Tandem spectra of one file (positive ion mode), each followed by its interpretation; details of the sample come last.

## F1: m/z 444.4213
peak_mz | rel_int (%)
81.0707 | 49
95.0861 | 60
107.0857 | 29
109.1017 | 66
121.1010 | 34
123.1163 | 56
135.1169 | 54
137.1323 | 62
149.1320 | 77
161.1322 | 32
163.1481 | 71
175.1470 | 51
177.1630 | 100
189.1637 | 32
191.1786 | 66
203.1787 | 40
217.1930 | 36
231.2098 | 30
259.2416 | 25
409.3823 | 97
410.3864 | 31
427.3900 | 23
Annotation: C30H54NO+; most likely C30H50O as [M+NH4]+. No structure assigned. Likely class: Prenol lipids. tR 986 s.
Peaks:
- m/z 81.0707 C6H9+
- m/z 95.0861 C7H11+
- m/z 107.0857 C8H11+
- m/z 109.1017 C8H13+
- m/z 121.1010 C9H13+
- m/z 123.1163 C9H15+
- m/z 135.1169 C10H15+
- m/z 137.1323 C10H17+
- m/z 149.1320 C11H17+
- m/z 161.1322 C12H17+
- m/z 163.1481 C12H19+
- m/z 175.1470 C13H19+
- m/z 177.1630 C13H21+
- m/z 189.1637 C14H21+
- m/z 191.1786 C14H23+
- m/z 203.1787 C15H23+
- m/z 217.1930 C16H25+
- m/z 231.2098 C17H27+
- m/z 259.2416 C19H31+
- m/z 409.3823 C30H49+ (loss of H2O + NH3)
- m/z 427.3900 C30H51O+ (loss of NH3)

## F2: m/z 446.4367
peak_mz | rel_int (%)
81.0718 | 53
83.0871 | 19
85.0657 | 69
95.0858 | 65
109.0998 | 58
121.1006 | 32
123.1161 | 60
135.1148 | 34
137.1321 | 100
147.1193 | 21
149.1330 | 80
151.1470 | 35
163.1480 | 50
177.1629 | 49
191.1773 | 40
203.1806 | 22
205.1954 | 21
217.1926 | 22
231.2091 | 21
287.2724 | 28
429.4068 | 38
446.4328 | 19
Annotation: C30H56NO+; most likely C30H52O as [M+NH4]+. No structure assigned. tR 995 s.
Peaks:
- m/z 83.0871 C6H11+
- m/z 85.0657 C5H9O+
- m/z 95.0858 C7H11+
- m/z 109.0998 C8H13+
- m/z 121.1006 C9H13+
- m/z 123.1161 C9H15+
- m/z 135.1148 C10H15+
- m/z 137.1321 C10H17+
- m/z 149.1330 C11H17+
- m/z 151.1470 C11H19+
- m/z 163.1480 C12H19+
- m/z 177.1629 C13H21+
- m/z 191.1773 C14H23+
- m/z 203.1806 C15H23+
- m/z 205.1954 C15H25+
- m/z 217.1926 C16H25+
- m/z 231.2091 C17H27+
- m/z 287.2724 C21H35+
- m/z 429.4068 C30H53O+ (loss of NH3)
- m/z 446.4328 precursor

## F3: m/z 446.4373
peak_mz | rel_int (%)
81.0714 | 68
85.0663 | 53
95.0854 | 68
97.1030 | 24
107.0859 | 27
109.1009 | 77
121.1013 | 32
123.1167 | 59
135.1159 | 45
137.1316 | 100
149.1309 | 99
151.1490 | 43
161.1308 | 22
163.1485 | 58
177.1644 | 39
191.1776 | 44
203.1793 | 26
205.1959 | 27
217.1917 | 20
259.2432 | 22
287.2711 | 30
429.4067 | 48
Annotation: C30H56NO+; most likely C30H52O as [M+NH4]+. No structure assigned. tR 995 s.
Peaks:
- m/z 81.0714 C6H9+
- m/z 85.0663 C5H9O+
- m/z 95.0854 C7H11+
- m/z 107.0859 C8H11+
- m/z 109.1009 C8H13+
- m/z 121.1013 C9H13+
- m/z 123.1167 C9H15+
- m/z 135.1159 C10H15+
- m/z 137.1316 C10H17+
- m/z 149.1309 C11H17+
- m/z 151.1490 C11H19+
- m/z 161.1308 C12H17+
- m/z 163.1485 C12H19+
- m/z 177.1644 C13H21+
- m/z 191.1776 C14H23+
- m/z 203.1793 C15H23+
- m/z 205.1959 C15H25+
- m/z 259.2432 C19H31+
- m/z 287.2711 C21H35+
- m/z 429.4067 C30H53O+ (loss of NH3)

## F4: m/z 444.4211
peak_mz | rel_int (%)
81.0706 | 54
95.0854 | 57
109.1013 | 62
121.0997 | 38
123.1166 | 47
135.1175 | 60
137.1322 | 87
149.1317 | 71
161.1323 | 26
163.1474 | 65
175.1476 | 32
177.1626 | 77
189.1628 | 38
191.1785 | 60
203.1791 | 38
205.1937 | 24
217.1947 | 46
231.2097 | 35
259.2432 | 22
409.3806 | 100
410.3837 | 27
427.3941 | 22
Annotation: C30H54NO+; most likely C30H50O as [M+NH4]+. No structure assigned. Likely class: Prenol lipids. tR 988 s.
Peaks:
- m/z 81.0706 C6H9+
- m/z 95.0854 C7H11+
- m/z 109.1013 C8H13+
- m/z 121.0997 C9H13+
- m/z 123.1166 C9H15+
- m/z 135.1175 C10H15+
- m/z 137.1322 C10H17+
- m/z 149.1317 C11H17+
- m/z 161.1323 C12H17+
- m/z 163.1474 C12H19+
- m/z 175.1476 C13H19+
- m/z 177.1626 C13H21+
- m/z 189.1628 C14H21+
- m/z 191.1785 C14H23+
- m/z 203.1791 C15H23+
- m/z 205.1937 C15H25+
- m/z 217.1947 C16H25+
- m/z 231.2097 C17H27+
- m/z 259.2432 C19H31+
- m/z 409.3806 C30H49+ (loss of H2O + NH3)
- m/z 427.3941 C30H51O+ (loss of NH3)

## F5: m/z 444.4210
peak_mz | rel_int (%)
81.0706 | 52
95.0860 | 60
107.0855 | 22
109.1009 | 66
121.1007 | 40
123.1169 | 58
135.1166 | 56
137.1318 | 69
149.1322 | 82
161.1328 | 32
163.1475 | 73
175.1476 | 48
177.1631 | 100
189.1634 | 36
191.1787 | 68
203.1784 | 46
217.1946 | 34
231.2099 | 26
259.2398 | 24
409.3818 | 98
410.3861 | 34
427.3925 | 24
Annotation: C30H54NO+; most likely C30H50O as [M+NH4]+. No structure assigned. tR 985 s.
Peaks:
- m/z 81.0706 C6H9+
- m/z 95.0860 C7H11+
- m/z 107.0855 C8H11+
- m/z 109.1009 C8H13+
- m/z 121.1007 C9H13+
- m/z 123.1169 C9H15+
- m/z 135.1166 C10H15+
- m/z 137.1318 C10H17+
- m/z 149.1322 C11H17+
- m/z 161.1328 C12H17+
- m/z 163.1475 C12H19+
- m/z 175.1476 C13H19+
- m/z 177.1631 C13H21+
- m/z 189.1634 C14H21+
- m/z 191.1787 C14H23+
- m/z 203.1784 C15H23+
- m/z 217.1946 C16H25+
- m/z 231.2099 C17H27+
- m/z 259.2398 C19H31+
- m/z 409.3818 C30H49+ (loss of H2O + NH3)
- m/z 427.3925 C30H51O+ (loss of NH3)

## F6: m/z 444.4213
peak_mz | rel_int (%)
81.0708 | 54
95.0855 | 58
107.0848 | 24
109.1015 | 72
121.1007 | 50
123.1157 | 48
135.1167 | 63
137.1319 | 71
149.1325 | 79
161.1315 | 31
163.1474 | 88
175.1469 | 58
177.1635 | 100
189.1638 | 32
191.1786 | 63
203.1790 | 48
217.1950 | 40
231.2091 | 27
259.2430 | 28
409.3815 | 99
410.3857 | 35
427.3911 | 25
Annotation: C30H54NO+; most likely C30H50O as [M+NH4]+. No structure assigned. Likely class: Prenol lipids. tR 987 s.
Peaks:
- m/z 81.0708 C6H9+
- m/z 95.0855 C7H11+
- m/z 107.0848 C8H11+
- m/z 109.1015 C8H13+
- m/z 121.1007 C9H13+
- m/z 123.1157 C9H15+
- m/z 135.1167 C10H15+
- m/z 137.1319 C10H17+
- m/z 149.1325 C11H17+
- m/z 161.1315 C12H17+
- m/z 163.1474 C12H19+
- m/z 175.1469 C13H19+
- m/z 177.1635 C13H21+
- m/z 189.1638 C14H21+
- m/z 191.1786 C14H23+
- m/z 203.1790 C15H23+
- m/z 217.1950 C16H25+
- m/z 231.2091 C17H27+
- m/z 259.2430 C19H31+
- m/z 409.3815 C30H49+ (loss of H2O + NH3)
- m/z 427.3911 C30H51O+ (loss of NH3)

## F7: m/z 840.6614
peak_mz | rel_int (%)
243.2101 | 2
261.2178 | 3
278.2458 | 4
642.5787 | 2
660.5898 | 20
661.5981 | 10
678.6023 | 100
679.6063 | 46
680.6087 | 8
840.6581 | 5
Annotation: Likely the lipid HexCer 42:3;O4 (C48H89NO10, [M+H]+). A better scan would help confirm this. tR 1006 s.
Peaks:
- m/z 660.5898 C42H78NO4+
- m/z 661.5981 C39H81O7+
- m/z 678.6023 C42H80NO5+
- m/z 840.6581 precursor

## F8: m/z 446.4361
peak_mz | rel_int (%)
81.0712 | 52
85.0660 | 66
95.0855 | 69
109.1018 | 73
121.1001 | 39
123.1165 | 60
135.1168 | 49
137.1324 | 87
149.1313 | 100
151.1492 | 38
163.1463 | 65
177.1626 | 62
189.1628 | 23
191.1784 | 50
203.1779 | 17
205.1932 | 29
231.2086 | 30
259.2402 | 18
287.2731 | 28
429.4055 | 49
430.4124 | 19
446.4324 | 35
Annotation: C30H56NO+; most likely C30H52O as [M+NH4]+. No structure assigned. tR 994 s.
Peaks:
- m/z 81.0712 C6H9+
- m/z 85.0660 C5H9O+
- m/z 95.0855 C7H11+
- m/z 109.1018 C8H13+
- m/z 121.1001 C9H13+
- m/z 123.1165 C9H15+
- m/z 135.1168 C10H15+
- m/z 137.1324 C10H17+
- m/z 149.1313 C11H17+
- m/z 151.1492 C11H19+
- m/z 163.1463 C12H19+
- m/z 177.1626 C13H21+
- m/z 189.1628 C14H21+
- m/z 191.1784 C14H23+
- m/z 203.1779 C15H23+
- m/z 205.1932 C15H25+
- m/z 231.2086 C17H27+
- m/z 259.2402 C19H31+
- m/z 287.2731 C21H35+
- m/z 429.4055 C30H53O+ (loss of NH3)
- m/z 446.4324 precursor

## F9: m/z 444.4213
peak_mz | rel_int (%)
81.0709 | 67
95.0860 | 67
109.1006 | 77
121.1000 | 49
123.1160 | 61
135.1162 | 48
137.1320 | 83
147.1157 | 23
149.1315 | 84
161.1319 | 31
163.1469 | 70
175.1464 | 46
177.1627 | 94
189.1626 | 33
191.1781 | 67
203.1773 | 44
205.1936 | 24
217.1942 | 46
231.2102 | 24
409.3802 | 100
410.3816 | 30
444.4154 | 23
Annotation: C30H54NO+; most likely C30H50O as [M+NH4]+. No structure assigned. Likely class: Prenol lipids. tR 984 s.
Peaks:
- m/z 81.0709 C6H9+
- m/z 95.0860 C7H11+
- m/z 109.1006 C8H13+
- m/z 121.1000 C9H13+
- m/z 123.1160 C9H15+
- m/z 135.1162 C10H15+
- m/z 137.1320 C10H17+
- m/z 147.1157 C11H15+
- m/z 149.1315 C11H17+
- m/z 161.1319 C12H17+
- m/z 163.1469 C12H19+
- m/z 175.1464 C13H19+
- m/z 177.1627 C13H21+
- m/z 189.1626 C14H21+
- m/z 191.1781 C14H23+
- m/z 203.1773 C15H23+
- m/z 205.1936 C15H25+
- m/z 217.1942 C16H25+
- m/z 231.2102 C17H27+
- m/z 409.3802 C30H49+ (loss of H2O + NH3)
- m/z 444.4154 precursor

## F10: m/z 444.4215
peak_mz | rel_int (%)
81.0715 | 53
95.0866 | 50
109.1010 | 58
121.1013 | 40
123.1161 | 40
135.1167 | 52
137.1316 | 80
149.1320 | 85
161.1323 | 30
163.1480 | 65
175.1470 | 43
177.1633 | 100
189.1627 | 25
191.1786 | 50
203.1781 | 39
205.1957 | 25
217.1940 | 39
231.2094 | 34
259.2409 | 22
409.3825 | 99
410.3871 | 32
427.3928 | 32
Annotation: C30H54NO+; most likely C30H50O as [M+NH4]+. No structure assigned. Likely class: Prenol lipids. tR 987 s.
Peaks:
- m/z 81.0715 C6H9+
- m/z 95.0866 C7H11+
- m/z 109.1010 C8H13+
- m/z 121.1013 C9H13+
- m/z 123.1161 C9H15+
- m/z 135.1167 C10H15+
- m/z 137.1316 C10H17+
- m/z 149.1320 C11H17+
- m/z 161.1323 C12H17+
- m/z 163.1480 C12H19+
- m/z 175.1470 C13H19+
- m/z 177.1633 C13H21+
- m/z 189.1627 C14H21+
- m/z 191.1786 C14H23+
- m/z 203.1781 C15H23+
- m/z 205.1957 C15H25+
- m/z 217.1940 C16H25+
- m/z 231.2094 C17H27+
- m/z 259.2409 C19H31+
- m/z 409.3825 C30H49+ (loss of H2O + NH3)
- m/z 427.3928 C30H51O+ (loss of NH3)

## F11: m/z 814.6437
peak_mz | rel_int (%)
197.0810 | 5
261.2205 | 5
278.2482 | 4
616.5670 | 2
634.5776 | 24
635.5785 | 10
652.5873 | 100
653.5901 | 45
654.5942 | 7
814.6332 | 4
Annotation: A weak lead: HexCer 40:2;O4, C46H87NO10, [M+H]+. tR 1004 s.
Peaks:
- m/z 197.0810 C10H13O4+
- m/z 261.2205 C18H29O+
- m/z 634.5776 C40H76NO4+
- m/z 652.5873 C40H78NO5+
- m/z 814.6332 precursor

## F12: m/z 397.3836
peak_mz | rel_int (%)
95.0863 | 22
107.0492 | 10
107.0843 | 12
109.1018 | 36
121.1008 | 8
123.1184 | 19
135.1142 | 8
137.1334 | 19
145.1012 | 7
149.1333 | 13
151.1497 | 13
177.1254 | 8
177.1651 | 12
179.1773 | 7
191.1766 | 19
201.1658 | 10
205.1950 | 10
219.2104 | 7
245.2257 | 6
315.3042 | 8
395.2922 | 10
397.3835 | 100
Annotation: Ion formula probably C29H49+. A better scan would help confirm this. tR 971 s.
Peaks:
- m/z 95.0863 C7H11+
- m/z 107.0843 C8H11+
- m/z 109.1018 C8H13+
- m/z 121.1008 C9H13+
- m/z 137.1334 C10H17+
- m/z 145.1012 C11H13+
- m/z 149.1333 C11H17+
- m/z 177.1651 C13H21+
- m/z 179.1773 C13H23+
- m/z 191.1766 C14H23+
- m/z 205.1950 C15H25+
- m/z 219.2104 C16H27+
- m/z 245.2257 C18H29+
- m/z 315.3042 C23H39+ (loss of C6H10)
- m/z 397.3835 precursor

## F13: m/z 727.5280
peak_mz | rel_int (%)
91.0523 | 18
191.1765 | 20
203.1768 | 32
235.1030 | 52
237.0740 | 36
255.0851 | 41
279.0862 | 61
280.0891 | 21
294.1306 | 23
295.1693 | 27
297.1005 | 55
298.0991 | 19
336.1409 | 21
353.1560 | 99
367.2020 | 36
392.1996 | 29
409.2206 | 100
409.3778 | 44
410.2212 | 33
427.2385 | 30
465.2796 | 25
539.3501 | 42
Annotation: Ion formula probably C43H71N2O7+. This ion alone may not settle the call. tR 998 s.
Peaks:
- m/z 91.0523 C7H7+
- m/z 191.1765 C9H23N2O2+
- m/z 237.0740 C12H13O5+
- m/z 255.0851 C12H15O6+
- m/z 279.0862 C14H15O6+
- m/z 294.1306 C15H20NO5+
- m/z 295.1693 C20H23O2+
- m/z 297.1005 C20H13N2O+
- m/z 392.1996 C28H26NO+
- m/z 409.2206 C22H33O7+
- m/z 427.2385 C21H35N2O7+
- m/z 465.2796 C26H41O7+
- m/z 539.3501 C32H47N2O5+

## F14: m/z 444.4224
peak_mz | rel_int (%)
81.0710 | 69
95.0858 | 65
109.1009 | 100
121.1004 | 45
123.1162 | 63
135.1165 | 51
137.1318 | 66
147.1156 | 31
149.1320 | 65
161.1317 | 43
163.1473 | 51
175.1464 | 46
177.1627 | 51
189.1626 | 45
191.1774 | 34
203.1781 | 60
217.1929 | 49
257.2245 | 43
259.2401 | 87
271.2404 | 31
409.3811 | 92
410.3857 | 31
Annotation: C30H54NO+; most likely C30H50O as [M+NH4]+. No structure assigned. A better scan would help confirm this. tR 948 s.
Chance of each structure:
- 0.16 2,3-Oxidosqualene, CC(C)=CCCC(C)=CCCC(C)=CCCC=C(C)CCC=C(C)CCC1OC1(C)C as [M+NH4]+
- 0.03 C=CC(C)(O)CCC=C(C)CCC=C(C)CCC=C(C)CCC=C(C)CCC=C(C)C as [M+NH4]+
- 0.03 12-hydroxysqualene, CC(C)=CCCC(C)=CCCC(C)=CCC(O)C=C(C)CCC=C(C)CCC=C(C)C as [M+NH4]+
- 0.03 CC(C)=CCCC(C)(O)C1CCC2(C)C1CCC1C3(C)CCC(N)C(C)(C)C3CCC12C as [M+H]+
- 0.75 none of these
Peaks:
- m/z 81.0710 C6H9+
- m/z 95.0858 C7H11+
- m/z 109.1009 C8H13+
- m/z 121.1004 C9H13+
- m/z 123.1162 C9H15+
- m/z 135.1165 C10H15+
- m/z 137.1318 C10H17+
- m/z 147.1156 C11H15+
- m/z 149.1320 C11H17+
- m/z 161.1317 C12H17+
- m/z 163.1473 C12H19+
- m/z 175.1464 C13H19+
- m/z 177.1627 C13H21+
- m/z 189.1626 C14H21+
- m/z 191.1774 C14H23+
- m/z 203.1781 C15H23+
- m/z 217.1929 C16H25+
- m/z 257.2245 C19H29+
- m/z 259.2401 C19H31+
- m/z 271.2404 C20H31+
- m/z 409.3811 C30H49+ (loss of H2O + NH3)

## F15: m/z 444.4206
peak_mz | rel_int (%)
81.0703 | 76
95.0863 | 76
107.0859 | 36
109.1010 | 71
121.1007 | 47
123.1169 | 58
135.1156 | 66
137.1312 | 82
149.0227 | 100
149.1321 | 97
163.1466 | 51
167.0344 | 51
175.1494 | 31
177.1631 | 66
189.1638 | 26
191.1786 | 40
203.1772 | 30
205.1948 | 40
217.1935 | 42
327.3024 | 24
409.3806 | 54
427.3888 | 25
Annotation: C30H54NO+; most likely C30H50O as [M+NH4]+. No structure assigned. tR 983 s.
Chance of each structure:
- 0.18 2,3-Oxidosqualene, CC(C)=CCCC(C)=CCCC(C)=CCCC=C(C)CCC=C(C)CCC1OC1(C)C as [M+NH4]+
- 0.04 C=CC(C)(O)CCC=C(C)CCC=C(C)CCC=C(C)CCC=C(C)CCC=C(C)C as [M+NH4]+
- 0.03 12-hydroxysqualene, CC(C)=CCCC(C)=CCCC(C)=CCC(O)C=C(C)CCC=C(C)CCC=C(C)C as [M+NH4]+
- 0.03 CC(C)=CCCC(C)(O)C1CCC2(C)C1CCC1C3(C)CCC(N)C(C)(C)C3CCC12C as [M+H]+
- 0.72 none of these
Peaks:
- m/z 81.0703 C6H9+
- m/z 95.0863 C7H11+
- m/z 107.0859 C8H11+
- m/z 109.1010 C8H13+
- m/z 121.1007 C9H13+
- m/z 123.1169 C9H15+
- m/z 135.1156 C10H15+
- m/z 137.1312 C10H17+
- m/z 149.1321 C11H17+
- m/z 163.1466 C12H19+
- m/z 175.1494 C13H19+
- m/z 177.1631 C13H21+
- m/z 189.1638 C14H21+
- m/z 191.1786 C14H23+
- m/z 203.1772 C15H23+
- m/z 205.1948 C15H25+
- m/z 217.1935 C16H25+
- m/z 327.3024 C24H39+
- m/z 409.3806 C30H49+ (loss of H2O + NH3)
- m/z 427.3888 C30H51O+ (loss of NH3)

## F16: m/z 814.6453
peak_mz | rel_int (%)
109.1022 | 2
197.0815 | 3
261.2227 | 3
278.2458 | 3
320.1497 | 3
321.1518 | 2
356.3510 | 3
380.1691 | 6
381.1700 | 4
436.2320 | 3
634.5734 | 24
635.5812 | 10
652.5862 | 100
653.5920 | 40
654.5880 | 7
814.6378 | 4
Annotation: A weak lead: HexCer 40:2;O4, C46H87NO10, [M+H]+. tR 1007 s.
Peaks:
- m/z 380.1691 C19H26NO7+
- m/z 634.5734 C40H76NO4+
- m/z 652.5862 C40H78NO5+
- m/z 814.6378 precursor

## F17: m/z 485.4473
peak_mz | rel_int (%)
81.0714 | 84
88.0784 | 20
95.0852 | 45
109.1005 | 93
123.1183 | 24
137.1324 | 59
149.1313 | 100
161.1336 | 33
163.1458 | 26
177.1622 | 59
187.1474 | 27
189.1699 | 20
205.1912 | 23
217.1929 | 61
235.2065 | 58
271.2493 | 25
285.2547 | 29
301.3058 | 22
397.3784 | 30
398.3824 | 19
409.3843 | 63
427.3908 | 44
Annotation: Ion formula probably C32H57N2O+. This ion alone may not settle the call. tR 976 s.
Peaks:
- m/z 81.0714 C6H9+
- m/z 95.0852 C7H11+
- m/z 109.1005 C8H13+
- m/z 123.1183 C9H15+
- m/z 137.1324 C10H17+
- m/z 149.1313 C11H17+
- m/z 161.1336 C12H17+
- m/z 163.1458 C12H19+
- m/z 177.1622 C13H21+
- m/z 187.1474 C14H19+
- m/z 217.1929 C16H25+
- m/z 235.2065 C16H27O+
- m/z 285.2547 C21H33+
- m/z 397.3784 C29H49+ (loss of C3H8N2O)
- m/z 409.3843 C30H49+ (loss of C2H8N2O)
- m/z 427.3908 C30H51O+ (loss of C2H6N2)

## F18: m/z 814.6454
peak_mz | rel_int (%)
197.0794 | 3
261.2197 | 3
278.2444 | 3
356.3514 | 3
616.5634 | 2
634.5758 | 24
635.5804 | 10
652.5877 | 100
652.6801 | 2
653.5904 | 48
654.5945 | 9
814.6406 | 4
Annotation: A weak lead: HexCer 40:2;O4, C46H87NO10, [M+H]+. tR 1005 s.
Peaks:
- m/z 634.5758 C40H76NO4+
- m/z 652.5877 C40H78NO5+
- m/z 814.6406 precursor

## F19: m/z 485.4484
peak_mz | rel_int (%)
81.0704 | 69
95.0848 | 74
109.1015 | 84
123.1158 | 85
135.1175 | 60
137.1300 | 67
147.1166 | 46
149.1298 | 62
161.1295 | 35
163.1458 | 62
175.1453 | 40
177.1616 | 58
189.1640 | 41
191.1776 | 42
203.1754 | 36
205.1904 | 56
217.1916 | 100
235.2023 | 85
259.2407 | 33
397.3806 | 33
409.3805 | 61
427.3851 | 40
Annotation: Ion formula probably C32H57N2O+. This ion alone may not settle the call. tR 961 s.
Peaks:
- m/z 81.0704 C6H9+
- m/z 95.0848 C7H11+
- m/z 109.1015 C8H13+
- m/z 123.1158 C9H15+
- m/z 135.1175 C10H15+
- m/z 147.1166 C11H15+
- m/z 163.1458 C12H19+
- m/z 177.1616 C13H21+
- m/z 189.1640 C14H21+
- m/z 191.1776 C14H23+
- m/z 235.2023 C16H27O+
- m/z 259.2407 C19H31+
- m/z 397.3806 C29H49+ (loss of C3H8N2O)
- m/z 409.3805 C30H49+ (loss of C2H8N2O)

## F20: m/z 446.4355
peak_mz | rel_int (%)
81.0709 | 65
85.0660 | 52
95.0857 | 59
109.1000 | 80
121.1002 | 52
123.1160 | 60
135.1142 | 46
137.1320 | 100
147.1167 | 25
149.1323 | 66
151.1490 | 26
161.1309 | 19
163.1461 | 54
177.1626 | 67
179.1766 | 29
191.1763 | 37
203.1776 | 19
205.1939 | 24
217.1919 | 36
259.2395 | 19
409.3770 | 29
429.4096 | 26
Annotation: C30H56NO+; most likely C30H52O as [M+NH4]+. No structure assigned. tR 996 s.
Peaks:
- m/z 81.0709 C6H9+
- m/z 85.0660 C5H9O+
- m/z 95.0857 C7H11+
- m/z 109.1000 C8H13+
- m/z 121.1002 C9H13+
- m/z 123.1160 C9H15+
- m/z 137.1320 C10H17+
- m/z 147.1167 C11H15+
- m/z 149.1323 C11H17+
- m/z 151.1490 C11H19+
- m/z 161.1309 C12H17+
- m/z 163.1461 C12H19+
- m/z 177.1626 C13H21+
- m/z 203.1776 C15H23+
- m/z 205.1939 C15H25+
- m/z 217.1919 C16H25+
- m/z 259.2395 C19H31+
- m/z 429.4096 C30H53O+ (loss of NH3)

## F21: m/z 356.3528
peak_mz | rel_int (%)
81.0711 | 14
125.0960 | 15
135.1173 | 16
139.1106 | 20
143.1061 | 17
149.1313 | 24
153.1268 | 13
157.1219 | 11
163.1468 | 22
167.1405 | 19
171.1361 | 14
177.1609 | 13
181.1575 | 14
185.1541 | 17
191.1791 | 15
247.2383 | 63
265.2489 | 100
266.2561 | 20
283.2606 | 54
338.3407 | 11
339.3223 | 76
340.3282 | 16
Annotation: The ion is C22H46NO2+. tR 984 s.
Peaks:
- m/z 81.0711 C6H9+
- m/z 125.0960 C8H13O+
- m/z 135.1173 C10H15+
- m/z 139.1106 C9H15O+
- m/z 143.1061 C8H15O2+
- m/z 149.1313 C11H17+
- m/z 153.1268 C10H17O+
- m/z 157.1219 C9H17O2+
- m/z 163.1468 C12H19+
- m/z 167.1405 C11H19O+
- m/z 171.1361 C10H19O2+
- m/z 181.1575 C12H21O+
- m/z 185.1541 C11H21O2+
- m/z 191.1791 C14H23+
- m/z 283.2606 C18H35O2+ (loss of C4H11N)
- m/z 338.3407 C22H44NO+ (loss of H2O)
- m/z 339.3223 C22H43O2+ (loss of NH3)

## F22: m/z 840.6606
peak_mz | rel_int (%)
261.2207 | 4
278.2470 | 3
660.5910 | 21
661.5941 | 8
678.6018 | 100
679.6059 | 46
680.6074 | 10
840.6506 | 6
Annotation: Likely the lipid HexCer 42:3;O4 (C48H89NO10, [M+H]+). tR 1007 s.
Peaks:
- m/z 660.5910 C42H78NO4+
- m/z 678.6018 C42H80NO5+
- m/z 840.6506 precursor

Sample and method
Organism or sample type: Euphorbia peplus
MS platform: Maxis II q-TOF
Preparation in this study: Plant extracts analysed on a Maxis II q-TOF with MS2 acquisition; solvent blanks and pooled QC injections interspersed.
Dataset: Various plant parts
Repository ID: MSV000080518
